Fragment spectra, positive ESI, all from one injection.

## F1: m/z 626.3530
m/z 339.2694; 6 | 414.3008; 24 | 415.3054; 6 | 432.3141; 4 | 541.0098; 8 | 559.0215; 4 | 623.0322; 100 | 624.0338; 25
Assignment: Likely formula C32H51NO11 ([M+H]+, ion C32H52NO11+). Some main peaks are unassigned, so the spectrum may be mixed. tR 5.3 min.

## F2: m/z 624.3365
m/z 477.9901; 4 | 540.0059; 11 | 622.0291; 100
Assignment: Ion formula probably C32H50NO11+. The call may need more than this one scan. Some main peaks are unassigned, so the spectrum may be mixed. tR 5.0 min.

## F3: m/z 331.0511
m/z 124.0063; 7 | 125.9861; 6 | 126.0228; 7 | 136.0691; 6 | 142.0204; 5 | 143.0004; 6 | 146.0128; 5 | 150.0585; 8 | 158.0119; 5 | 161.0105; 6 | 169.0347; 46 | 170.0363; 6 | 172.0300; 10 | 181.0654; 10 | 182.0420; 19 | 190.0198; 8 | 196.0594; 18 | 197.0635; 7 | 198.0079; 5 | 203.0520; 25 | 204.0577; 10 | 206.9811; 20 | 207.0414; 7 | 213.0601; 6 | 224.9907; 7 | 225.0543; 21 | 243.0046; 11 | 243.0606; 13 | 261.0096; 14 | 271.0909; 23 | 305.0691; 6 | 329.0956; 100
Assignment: Reads as calcium adduct ion (CaC12H19O6S+). This scan alone may not settle the call. Confidence 0.71. tR 0.3 min.

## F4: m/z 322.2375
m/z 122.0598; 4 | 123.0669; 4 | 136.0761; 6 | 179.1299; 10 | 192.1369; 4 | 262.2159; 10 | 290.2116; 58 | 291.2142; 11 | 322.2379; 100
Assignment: Neutral losses: CH4O to 290.2116, C2H4O2 to 262.2159. Peaks explained: 290.2116 C18H28NO2+, 262.2159 C17H28NO+, 136.0761 C8H10NO+. [M+H]+ of C19H31NO3; a weak lead is methyl 12-(5-hydroxy-6-methyl-2-pyridinyl)dodecanoate, COC(=O)CCCCCCCCCCCc1ccc(O)c(C)n1 or something close to it. Confidence 0.50. tR 5.3 min.
Candidates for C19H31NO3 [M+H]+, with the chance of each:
- 27% methyl 12-(5-hydroxy-6-methyl-2-pyridinyl)dodecanoate, COC(=O)CCCCCCCCCCCc1ccc(O)c(C)n1
- 73% something else

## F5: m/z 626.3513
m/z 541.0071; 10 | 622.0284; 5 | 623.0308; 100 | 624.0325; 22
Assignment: The ion is C32H52NO11+. Some main peaks are unassigned, so the spectrum may be mixed. tR 4.9 min.

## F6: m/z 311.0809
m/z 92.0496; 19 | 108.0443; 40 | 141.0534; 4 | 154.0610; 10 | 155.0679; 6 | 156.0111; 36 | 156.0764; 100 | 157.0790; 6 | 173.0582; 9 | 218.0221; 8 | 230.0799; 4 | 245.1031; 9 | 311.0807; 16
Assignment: Fragments: 156.0764 C6H10N3O2+, 108.0443 C6H6NO+. Likely Sulfadimethoxine, COc1cc(NS(=O)(=O)c2ccc(N)cc2)nc(OC)n1 (C12H14N4O4S, [M+H]+). Class: Benzene and substituted derivatives. Confidence 0.79. tR 4.4 min.
Candidates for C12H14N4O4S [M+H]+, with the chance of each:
- 79% Sulfadimethoxine, COc1cc(NS(=O)(=O)c2ccc(N)cc2)nc(OC)n1
- 9% sulphamoprine, COc1cc(OC)nc(NS(=O)(=O)c2ccc(N)cc2)n1
- 5% Sulfadoxine, COc1ncnc(NS(=O)(=O)c2ccc(N)cc2)c1OC
- 7% something else

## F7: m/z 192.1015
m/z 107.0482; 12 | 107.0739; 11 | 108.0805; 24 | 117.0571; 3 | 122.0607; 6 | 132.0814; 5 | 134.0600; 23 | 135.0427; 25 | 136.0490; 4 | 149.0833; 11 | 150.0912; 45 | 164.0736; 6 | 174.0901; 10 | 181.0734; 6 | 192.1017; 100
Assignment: Neutral losses: H2O to 174.0901, C2H2O to 150.0912, C2H4O2 to 132.0814. Ion formula probably C11H14NO2+. The call may need more than this one scan. Confidence 0.70. tR 2.8 min.

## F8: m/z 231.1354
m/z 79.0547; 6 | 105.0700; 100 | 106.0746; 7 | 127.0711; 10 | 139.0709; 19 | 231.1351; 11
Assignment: [M+H]+ of C11H14N6; best candidate, uncertain: 2-N-[(2-methylphenyl)methyl]-1,3,5-triazine-2,4,6-triamine, Cc1ccccc1CNc1nc(N)nc(N)n1. Confidence 0.51. tR 3.4 min.
Candidates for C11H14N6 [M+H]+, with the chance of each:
- 51% 2-N-[(2-methylphenyl)methyl]-1,3,5-triazine-2,4,6-triamine, Cc1ccccc1CNc1nc(N)nc(N)n1
- 4% 2-N-[(4-methylphenyl)methyl]-1,3,5-triazine-2,4,6-triamine, Cc1ccc(CNc2nc(N)nc(N)n2)cc1
- 45% something else

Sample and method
Source: Homo sapiens
Acquired on: maXis
Preparation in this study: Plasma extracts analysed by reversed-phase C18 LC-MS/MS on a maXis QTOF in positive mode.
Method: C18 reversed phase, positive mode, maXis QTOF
Material: blood plasma
Project: ONR - Human-Plasma - QTOF
